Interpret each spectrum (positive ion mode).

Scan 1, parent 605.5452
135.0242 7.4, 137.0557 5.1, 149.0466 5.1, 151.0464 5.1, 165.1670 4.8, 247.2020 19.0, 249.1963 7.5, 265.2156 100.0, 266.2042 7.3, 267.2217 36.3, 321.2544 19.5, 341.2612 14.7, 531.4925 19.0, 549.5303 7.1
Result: Tentative composition C39H73O4+. Elutes at 31.3 min.

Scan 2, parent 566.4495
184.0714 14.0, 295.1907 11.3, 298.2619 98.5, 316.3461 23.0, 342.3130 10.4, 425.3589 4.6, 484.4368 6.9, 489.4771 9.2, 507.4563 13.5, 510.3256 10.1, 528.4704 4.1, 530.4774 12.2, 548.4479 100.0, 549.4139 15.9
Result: Ion formula C30H65NO6P+; adduct and structure open. This scan alone may not settle the call. Elutes at 31.4 min.

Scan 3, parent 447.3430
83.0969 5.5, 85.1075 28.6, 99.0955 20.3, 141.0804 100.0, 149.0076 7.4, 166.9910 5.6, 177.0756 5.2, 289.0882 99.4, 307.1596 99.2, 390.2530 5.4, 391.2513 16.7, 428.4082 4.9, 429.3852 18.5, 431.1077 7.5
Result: Tentative composition C28H47O4+. This scan alone may not settle the call. Much of the strong signal is not assigned to this ion. Elutes at 31.4 min.

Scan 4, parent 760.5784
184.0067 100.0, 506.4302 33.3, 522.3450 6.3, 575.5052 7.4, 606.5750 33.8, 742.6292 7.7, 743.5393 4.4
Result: Ion formula C42H83NO8P+; adduct and structure open. This scan alone may not settle the call. Elutes at 31.7 min.

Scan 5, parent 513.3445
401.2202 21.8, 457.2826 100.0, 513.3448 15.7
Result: Tentative composition C32H50O3P+. Confidence 0.72. Elutes at 31.8 min.
Ranked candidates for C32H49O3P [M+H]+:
CC(C)COp1oc2c(C(C)(C)C)cc(C(C)(C)C)cc2c2cc(C(C)(C)C)cc(C(C)(C)C)c2o1 (12%)
CCCCOp1oc2c(C(C)(C)C)cc(C(C)(C)C)cc2c2cc(C(C)(C)C)cc(C(C)(C)C)c2o1 (in silico) (8%)
CC(C)COp1oc2c(CC(C)C)cc(CC(C)C)cc2c2cc(CC(C)C)cc(CC(C)C)c2o1 (4%)
not listed (76%)
Peak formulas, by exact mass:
513.3448: precursor
457.2826: C28H42O3P+
401.2202: C24H34O3P+

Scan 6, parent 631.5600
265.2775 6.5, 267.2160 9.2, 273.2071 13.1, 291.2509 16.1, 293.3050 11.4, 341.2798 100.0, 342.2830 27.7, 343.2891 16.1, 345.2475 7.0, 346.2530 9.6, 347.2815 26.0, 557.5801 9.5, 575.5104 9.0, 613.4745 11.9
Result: Tentative composition C41H75O4+. Much of the strong signal is not assigned to this ion. Elutes at 31.5 min.

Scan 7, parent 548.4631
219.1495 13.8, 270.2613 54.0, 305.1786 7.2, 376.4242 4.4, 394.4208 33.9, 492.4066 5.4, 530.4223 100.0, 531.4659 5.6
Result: Tentative composition C34H62NO4+. This scan alone may not settle the call. Much of the strong signal is not assigned to this ion. Elutes at 31.2 min.

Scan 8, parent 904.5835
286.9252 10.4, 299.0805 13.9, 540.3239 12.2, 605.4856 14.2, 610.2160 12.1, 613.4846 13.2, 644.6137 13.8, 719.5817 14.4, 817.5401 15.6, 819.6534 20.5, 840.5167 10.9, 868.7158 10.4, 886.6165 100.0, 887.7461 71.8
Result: Tentative composition C47H87NO13P+. Much of the strong signal is not assigned to this ion. Elutes at 31.8 min.

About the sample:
Sample origin: Homo sapiens
Mass spectrometer: LTQ Orbitrap Velos
Preparation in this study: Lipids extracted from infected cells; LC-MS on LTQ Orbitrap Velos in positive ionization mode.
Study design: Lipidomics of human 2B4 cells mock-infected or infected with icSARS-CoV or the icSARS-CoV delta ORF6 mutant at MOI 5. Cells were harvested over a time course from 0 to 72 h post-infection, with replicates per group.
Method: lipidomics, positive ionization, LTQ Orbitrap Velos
Dose: MOI 5
Strain: 2B4
Time: 24 h post-infection
Treatment: icSARS-CoV delta ORF6 mutant infection
Material: cells
Study: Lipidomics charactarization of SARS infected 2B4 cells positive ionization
Tags: proteomics
